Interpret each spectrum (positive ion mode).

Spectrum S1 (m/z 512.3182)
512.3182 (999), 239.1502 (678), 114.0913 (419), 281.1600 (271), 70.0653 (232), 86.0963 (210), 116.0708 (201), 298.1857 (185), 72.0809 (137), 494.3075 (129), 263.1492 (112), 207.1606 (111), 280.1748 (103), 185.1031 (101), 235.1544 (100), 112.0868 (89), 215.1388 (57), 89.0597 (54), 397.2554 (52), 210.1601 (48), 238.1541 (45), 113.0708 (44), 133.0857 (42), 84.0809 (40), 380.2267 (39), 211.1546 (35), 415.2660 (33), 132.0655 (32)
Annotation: Likely formula C23H41N7O6 ([M+H]+, ion C23H42N7O6+). Class: Carboxylic acids and derivatives. RT 3.0 min.
Peak assignments: 512.3182 C23H42N7O6+ precursor; 494.3075 C23H40N7O5+ (H2O lost); 415.2660 C18H35N6O5+ (C5H7NO lost); 397.2554 C18H33N6O4+; 380.2267 C13H30N7O6+; 281.1600 C13H21N4O3+; 280.1748 C12H26NO6+; 239.1502 C11H19N4O2+; 238.1541 C12H20N3O2+; 215.1388 C10H19N2O3+; 211.1546 C10H19N4O+; 210.1601 C11H20N3O+; 207.1606 C11H19N4+; 185.1031 C7H13N4O2+; 132.0655 C5H10NO3+; 116.0708 C5H10NO2+; 114.0913 C6H12NO+; 113.0708 C5H9N2O+; 112.0868 C5H10N3+; 86.0963 C5H12N+; 84.0809 C5H10N+; 72.0809 C4H10N+; 70.0653 C4H8N+

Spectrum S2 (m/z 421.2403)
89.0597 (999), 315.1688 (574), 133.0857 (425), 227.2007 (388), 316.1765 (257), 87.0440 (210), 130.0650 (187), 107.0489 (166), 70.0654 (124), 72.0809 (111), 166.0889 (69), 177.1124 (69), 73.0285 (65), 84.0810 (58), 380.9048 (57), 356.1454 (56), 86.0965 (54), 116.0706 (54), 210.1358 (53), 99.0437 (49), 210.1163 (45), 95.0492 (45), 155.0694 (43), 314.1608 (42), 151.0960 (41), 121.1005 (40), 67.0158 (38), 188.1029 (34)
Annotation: Low-mass fragments fit 130.0650 C9H8N+, 116.0706 C5H10NO2+, 107.0489 C7H7O+, 89.0597 C4H9O2+, 87.0440 C4H7O2+, 86.0965 C5H12N+, 84.0810 C5H10N+, 73.0285 C3H5O2+, 72.0809 C4H10N+, 70.0654 C4H8N+. Often a marker: 130.0650 (indole methylene), 89.0597 (polyethylene glycol unit); isomers are possible. RT 3.0 min.

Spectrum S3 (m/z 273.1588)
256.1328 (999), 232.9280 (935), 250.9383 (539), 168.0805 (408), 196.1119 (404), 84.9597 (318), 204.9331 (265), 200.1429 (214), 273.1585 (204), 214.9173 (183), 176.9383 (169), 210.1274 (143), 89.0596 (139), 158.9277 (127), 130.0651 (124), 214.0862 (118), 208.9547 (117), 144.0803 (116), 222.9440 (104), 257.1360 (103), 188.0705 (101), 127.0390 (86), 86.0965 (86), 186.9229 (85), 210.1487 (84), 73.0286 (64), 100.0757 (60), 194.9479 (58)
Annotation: Tentative composition C16H21N2O2+. RT 3.1 min.

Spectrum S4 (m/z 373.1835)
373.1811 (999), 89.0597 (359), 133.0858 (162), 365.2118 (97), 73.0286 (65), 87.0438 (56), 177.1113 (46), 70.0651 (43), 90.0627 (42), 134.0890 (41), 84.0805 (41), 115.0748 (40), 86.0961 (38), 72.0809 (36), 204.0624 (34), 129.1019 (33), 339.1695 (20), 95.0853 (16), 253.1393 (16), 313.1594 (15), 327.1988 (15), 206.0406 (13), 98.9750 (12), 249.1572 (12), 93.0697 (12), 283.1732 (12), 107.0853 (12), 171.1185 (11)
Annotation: Low-mass fragments fit 89.0597 C4H9O2+, 87.0438 C4H7O2+, 86.0961 C5H12N+, 84.0805 C5H10N+, 73.0286 C3H5O2+, 72.0809 C4H10N+, 70.0651 C4H8N+. Often a marker: 89.0597 (polyethylene glycol unit); isomers are possible. RT 3.4 min.

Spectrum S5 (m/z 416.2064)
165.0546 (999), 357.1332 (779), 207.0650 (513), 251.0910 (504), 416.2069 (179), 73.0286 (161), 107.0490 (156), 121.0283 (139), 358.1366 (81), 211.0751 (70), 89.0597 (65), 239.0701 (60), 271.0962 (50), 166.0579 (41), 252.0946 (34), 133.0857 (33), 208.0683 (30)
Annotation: Tentative composition C23H30NO6+. RT 3.5 min.
Peak assignments: 416.2069 C23H30NO6+ precursor; 357.1332 C20H21O6+ (C3H9N lost); 271.0962 C16H15O4+; 251.0910 C13H15O5+; 239.0701 C15H11O3+; 211.0751 C14H11O2+; 207.0650 C11H11O4+; 165.0546 C9H9O3+; 121.0283 C7H5O2+; 107.0490 C7H7O+; 73.0286 C3H5O2+

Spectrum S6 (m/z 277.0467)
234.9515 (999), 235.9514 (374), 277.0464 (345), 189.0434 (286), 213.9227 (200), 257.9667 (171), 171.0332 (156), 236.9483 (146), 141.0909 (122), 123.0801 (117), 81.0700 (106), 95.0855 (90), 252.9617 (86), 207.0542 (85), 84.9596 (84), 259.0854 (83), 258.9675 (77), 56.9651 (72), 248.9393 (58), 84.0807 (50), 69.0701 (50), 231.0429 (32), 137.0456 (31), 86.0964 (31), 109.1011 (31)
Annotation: Low-mass fragments fit 141.0909 C8H13O2+, 95.0855 C7H11+, 81.0700 C6H9+. RT 3.6 min.

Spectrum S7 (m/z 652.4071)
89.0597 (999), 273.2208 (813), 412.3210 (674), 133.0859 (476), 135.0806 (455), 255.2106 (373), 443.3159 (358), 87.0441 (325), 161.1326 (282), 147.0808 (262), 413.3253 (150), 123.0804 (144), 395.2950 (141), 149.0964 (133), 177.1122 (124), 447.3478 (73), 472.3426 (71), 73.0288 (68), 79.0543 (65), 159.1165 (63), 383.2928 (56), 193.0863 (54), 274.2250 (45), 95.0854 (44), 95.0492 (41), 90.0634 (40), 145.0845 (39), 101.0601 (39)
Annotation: Tentative composition C35H58NO10+. This spectrum alone may not be enough to confirm it. RT 3.9 min.
Peak assignments: 472.3426 C29H46NO4+; 447.3478 C28H47O4+; 443.3159 C28H43O4+; 412.3210 C27H42NO2+; 395.2950 C27H39O2+; 383.2928 C26H39O2+; 273.2208 C19H29O+; 255.2106 C19H27+; 193.0863 C11H13O3+; 161.1326 C12H17+; 159.1165 C12H15+; 149.0964 C10H13O+; 147.0808 C10H11O+; 135.0806 C9H11O+; 123.0804 C8H11O+; 95.0854 C7H11+; 95.0492 C6H7O+; 87.0441 C4H7O2+; 79.0543 C6H7+; 73.0288 C3H5O2+

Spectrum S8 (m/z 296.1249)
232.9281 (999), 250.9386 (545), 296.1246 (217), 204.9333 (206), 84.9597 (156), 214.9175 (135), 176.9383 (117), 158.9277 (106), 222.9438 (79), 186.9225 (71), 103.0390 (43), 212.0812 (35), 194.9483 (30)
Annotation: Ion formula C16H19NNaO3+; adduct and structure open. Another ion of the same compound would help confirm this. Much of the strong signal is not assigned to this ion. RT 4.0 min.

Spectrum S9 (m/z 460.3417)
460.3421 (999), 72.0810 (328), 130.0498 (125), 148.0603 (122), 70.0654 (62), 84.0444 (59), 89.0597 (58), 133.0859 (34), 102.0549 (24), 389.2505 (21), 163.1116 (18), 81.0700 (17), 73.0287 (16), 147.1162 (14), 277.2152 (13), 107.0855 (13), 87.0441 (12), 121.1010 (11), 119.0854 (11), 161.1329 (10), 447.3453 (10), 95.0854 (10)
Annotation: Tentative composition C28H46NO4+. RT 4.2 min.
Peak assignments: 460.3421 C28H46NO4+ precursor; 277.2152 C18H29O2+; 163.1116 C11H15O+; 148.0603 C5H10NO4+; 147.1162 C11H15+; 130.0498 C5H8NO3+; 102.0549 C4H8NO2+; 84.0444 C4H6NO+; 81.0700 C6H9+; 73.0287 C3H5O2+; 72.0810 C4H10N+; 70.0654 C4H8N+

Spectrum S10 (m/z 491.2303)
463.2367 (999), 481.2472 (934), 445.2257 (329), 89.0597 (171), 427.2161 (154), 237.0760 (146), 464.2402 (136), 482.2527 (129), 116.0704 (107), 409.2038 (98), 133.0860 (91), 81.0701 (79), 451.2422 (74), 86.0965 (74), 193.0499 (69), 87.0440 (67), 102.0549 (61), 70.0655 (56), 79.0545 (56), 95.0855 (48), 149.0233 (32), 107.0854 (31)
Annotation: Mass differences fit CO to 463.2367, CH2O2 to 445.2257, CH2O2 + H2O to 427.2161. Low-mass fragments fit 116.0704 C5H10NO2+, 102.0549 C4H8NO2+, 89.0597 C4H9O2+, 87.0440 C4H7O2+, 86.0965 C5H12N+, 81.0701 C6H9+, 79.0545 C6H7+, 70.0655 C4H8N+. Often a marker: 89.0597 (polyethylene glycol unit); isomers are possible. RT 4.3 min.

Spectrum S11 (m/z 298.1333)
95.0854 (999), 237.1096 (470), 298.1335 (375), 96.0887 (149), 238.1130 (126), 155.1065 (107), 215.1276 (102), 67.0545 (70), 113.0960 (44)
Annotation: Low-mass fragments fit 155.1065 C9H15O2+, 95.0854 C7H11+, 67.0545 C5H7+. RT 4.4 min.

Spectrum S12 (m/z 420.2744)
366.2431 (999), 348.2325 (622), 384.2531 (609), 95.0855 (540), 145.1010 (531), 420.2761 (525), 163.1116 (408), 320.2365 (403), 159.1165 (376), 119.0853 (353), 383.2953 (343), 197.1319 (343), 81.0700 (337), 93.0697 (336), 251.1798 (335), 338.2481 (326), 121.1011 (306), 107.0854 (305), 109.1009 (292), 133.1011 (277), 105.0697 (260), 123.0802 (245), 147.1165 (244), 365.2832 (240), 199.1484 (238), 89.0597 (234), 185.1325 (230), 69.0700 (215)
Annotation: Likely formula C24H37NO5 ([M+H]+, ion C24H38NO5+). RT 4.5 min.
Peak assignments: 420.2761 C24H38NO5+ precursor; 384.2531 C24H34NO3+ (2 H2O lost); 366.2431 C24H32NO2+ (3 H2O lost); 348.2325 C24H30NO+ (H8O4 lost); 338.2481 C23H32NO+ (CH6O4 lost); 320.2365 C23H30N+; 199.1484 C15H19+; 197.1319 C15H17+; 185.1325 C14H17+; 163.1116 C11H15O+; 159.1165 C12H15+; 147.1165 C11H15+; 145.1010 C11H13+; 123.0802 C8H11O+; 121.1011 C9H13+; 119.0853 C9H11+; 109.1009 C8H13+; 107.0854 C8H11+; 105.0697 C8H9+; 95.0855 C7H11+; 93.0697 C7H9+; 81.0700 C6H9+; 69.0700 C5H9+

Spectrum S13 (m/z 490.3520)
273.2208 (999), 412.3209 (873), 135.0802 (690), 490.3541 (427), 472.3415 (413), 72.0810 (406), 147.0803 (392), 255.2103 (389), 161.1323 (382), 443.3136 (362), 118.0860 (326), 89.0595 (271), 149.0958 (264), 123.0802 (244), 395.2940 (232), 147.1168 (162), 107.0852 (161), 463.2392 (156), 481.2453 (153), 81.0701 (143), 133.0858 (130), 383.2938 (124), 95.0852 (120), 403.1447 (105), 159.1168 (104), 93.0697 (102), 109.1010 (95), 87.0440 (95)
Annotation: Likely formula C29H47NO5 ([M+H]+, ion C29H48NO5+). Class: Steroids and steroid derivatives. RT 4.5 min.
Peak assignments: 490.3541 C29H48NO5+ precursor; 472.3415 C29H46NO4+ (H2O lost); 443.3136 C28H43O4+ (CH5NO lost); 412.3209 C27H42NO2+ (C2H6O3 lost); 395.2940 C27H39O2+ (C2H9NO3 lost); 383.2938 C26H39O2+; 273.2208 C19H29O+; 255.2103 C19H27+; 161.1323 C12H17+; 159.1168 C12H15+; 149.0958 C10H13O+; 147.1168 C11H15+; 147.0803 C10H11O+; 135.0802 C9H11O+; 123.0802 C8H11O+; 118.0860 C5H12NO2+; 109.1010 C8H13+; 107.0852 C8H11+; 95.0852 C7H11+; 93.0697 C7H9+; 87.0440 C4H7O2+; 81.0701 C6H9+; 72.0810 C4H10N+

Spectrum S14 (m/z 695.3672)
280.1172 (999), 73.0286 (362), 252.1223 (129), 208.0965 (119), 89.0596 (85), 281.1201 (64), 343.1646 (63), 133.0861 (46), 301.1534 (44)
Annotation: Low-mass fragments fit 89.0596 C4H9O2+, 73.0286 C3H5O2+. Formula candidates: C42H51N2O7+ 0.10. RT 4.6 min.

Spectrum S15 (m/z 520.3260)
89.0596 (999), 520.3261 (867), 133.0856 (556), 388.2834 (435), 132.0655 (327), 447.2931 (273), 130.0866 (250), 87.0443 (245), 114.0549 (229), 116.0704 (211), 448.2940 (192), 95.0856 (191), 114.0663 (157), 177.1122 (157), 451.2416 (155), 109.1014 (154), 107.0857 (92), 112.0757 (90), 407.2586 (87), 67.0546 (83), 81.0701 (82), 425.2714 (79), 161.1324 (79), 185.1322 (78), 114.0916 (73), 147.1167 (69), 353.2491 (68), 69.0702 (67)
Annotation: Likely formula C29H45NO7 ([M+H]+, ion C29H46NO7+). Class: Steroids and steroid derivatives. This scan alone may not settle the call. RT 4.6 min.
Peak assignments: 520.3261 C29H46NO7+ precursor; 407.2586 C27H35O3+; 388.2834 C24H38NO3+; 185.1322 C14H17+; 161.1324 C12H17+; 147.1167 C11H15+; 132.0655 C5H10NO3+; 130.0866 C6H12NO2+; 116.0704 C5H10NO2+; 114.0916 C6H12NO+; 114.0549 C5H8NO2+; 112.0757 C6H10NO+; 109.1014 C8H13+; 107.0857 C8H11+; 95.0856 C7H11+; 87.0443 C4H7O2+; 81.0701 C6H9+; 69.0702 C5H9+; 67.0546 C5H7+

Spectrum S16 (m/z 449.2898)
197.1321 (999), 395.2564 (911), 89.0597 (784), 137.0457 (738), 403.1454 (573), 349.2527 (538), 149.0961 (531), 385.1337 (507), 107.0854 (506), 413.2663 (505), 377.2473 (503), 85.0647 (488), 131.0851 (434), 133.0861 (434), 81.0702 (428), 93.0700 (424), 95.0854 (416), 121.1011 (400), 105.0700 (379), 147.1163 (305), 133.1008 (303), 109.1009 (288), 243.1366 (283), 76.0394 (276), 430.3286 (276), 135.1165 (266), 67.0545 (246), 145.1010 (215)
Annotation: Tentative composition C26H41O6+. RT 4.7 min.
Peak assignments: 395.2564 C26H35O3+ (3 H2O lost); 377.2473 C26H33O2+ (H8O4 lost); 349.2527 C25H33O+; 197.1321 C15H17+; 149.0961 C10H13O+; 147.1163 C11H15+; 145.1010 C11H13+; 135.1165 C10H15+; 131.0851 C10H11+; 121.1011 C9H13+; 109.1009 C8H13+; 107.0854 C8H11+; 105.0700 C8H9+; 95.0854 C7H11+; 93.0700 C7H9+; 85.0647 C5H9O+; 81.0702 C6H9+; 67.0545 C5H7+

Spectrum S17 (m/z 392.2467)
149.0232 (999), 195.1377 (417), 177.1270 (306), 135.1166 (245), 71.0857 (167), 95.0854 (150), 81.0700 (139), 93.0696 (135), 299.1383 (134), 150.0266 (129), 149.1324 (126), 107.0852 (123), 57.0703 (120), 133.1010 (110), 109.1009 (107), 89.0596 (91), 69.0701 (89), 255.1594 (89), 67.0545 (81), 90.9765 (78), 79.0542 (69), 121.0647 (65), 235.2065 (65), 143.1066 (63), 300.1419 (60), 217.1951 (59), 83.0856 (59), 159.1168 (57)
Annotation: Formula candidates: C19H38NO5S+ 0.83. Top candidate: [M+H]+ of C19H37NO5S. Under C19H38NO5S+: fragments: 255.1594 C14H23O4+, 235.2065 C16H27O+, 217.1951 C16H25+, 195.1377 C12H19O2+, 177.1270 C12H17O+, 159.1168 C12H15+, 149.1324 C11H17+, 149.0232 C8H5O3+, 143.1066 C8H15O2+, 135.1166 C10H15+, 121.0647 C8H9O+, 109.1009 C8H13+, 107.0852 C8H11+, 95.0854 C7H11+, 93.0696 C7H9+, 83.0856 C6H11+, 81.0700 C6H9+, 79.0542 C6H7+, 71.0857 C5H11+, 69.0701 C5H9+, 67.0545 C5H7+, 57.0703 C4H9+. RT 4.7 min.

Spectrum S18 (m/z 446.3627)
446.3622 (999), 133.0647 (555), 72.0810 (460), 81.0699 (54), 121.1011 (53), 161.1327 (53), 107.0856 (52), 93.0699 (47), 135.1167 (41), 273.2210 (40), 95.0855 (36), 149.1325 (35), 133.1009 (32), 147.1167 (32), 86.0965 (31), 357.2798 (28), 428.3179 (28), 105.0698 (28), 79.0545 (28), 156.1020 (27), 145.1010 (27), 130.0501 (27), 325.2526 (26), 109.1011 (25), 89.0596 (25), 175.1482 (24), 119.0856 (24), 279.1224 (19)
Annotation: Tentative composition C28H48NO3+. Class: Steroids and steroid derivatives. This scan alone may not settle the call. RT 4.8 min.
Peak assignments: 446.3622 C28H48NO3+ precursor; 357.2798 C24H37O2+ (C4H11NO lost); 273.2210 C19H29O+; 175.1482 C13H19+; 161.1327 C12H17+; 156.1020 C8H14NO2+; 149.1325 C11H17+; 147.1167 C11H15+; 145.1010 C11H13+; 135.1167 C10H15+; 133.0647 C9H9O+; 130.0501 C5H8NO3+; 121.1011 C9H13+; 119.0856 C9H11+; 109.1011 C8H13+; 107.0856 C8H11+; 105.0698 C8H9+; 95.0855 C7H11+; 93.0699 C7H9+; 86.0965 C5H12N+; 81.0699 C6H9+; 79.0545 C6H7+; 72.0810 C4H10N+

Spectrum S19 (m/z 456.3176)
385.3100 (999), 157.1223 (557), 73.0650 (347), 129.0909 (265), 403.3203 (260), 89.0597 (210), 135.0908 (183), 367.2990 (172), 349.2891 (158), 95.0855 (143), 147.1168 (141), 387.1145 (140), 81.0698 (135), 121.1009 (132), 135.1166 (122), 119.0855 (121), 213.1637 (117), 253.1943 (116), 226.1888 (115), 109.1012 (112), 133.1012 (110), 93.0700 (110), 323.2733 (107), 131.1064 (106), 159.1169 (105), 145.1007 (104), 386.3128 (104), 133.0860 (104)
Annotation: Low-mass fragments fit 159.1169 C12H15+, 157.1223 C9H17O2+, 147.1168 C11H15+, 145.1007 C11H13+, 135.1166 C10H15+, 135.0908 C8H11N2+, 131.1064 C7H15O2+, 129.0909 C7H13O2+, 121.1009 C9H13+, 119.0855 C9H11+, 109.1012 C8H13+, 95.0855 C7H11+, 93.0700 C7H9+, 89.0597 C4H9O2+, 81.0698 C6H9+, 73.0650 C4H9O+. Often a marker: 89.0597 (polyethylene glycol unit); isomers are possible. RT 4.8 min.

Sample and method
Organism or sample type: Homo sapiens
Mass spectrometer: Q Exactive
Study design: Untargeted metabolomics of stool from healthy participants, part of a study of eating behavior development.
Clinical group: healthy
Material: stool
Extract: ethanol-water (9:1)
Method: C18 RP-UHPLC, Q Exactive, positive mode
Dataset: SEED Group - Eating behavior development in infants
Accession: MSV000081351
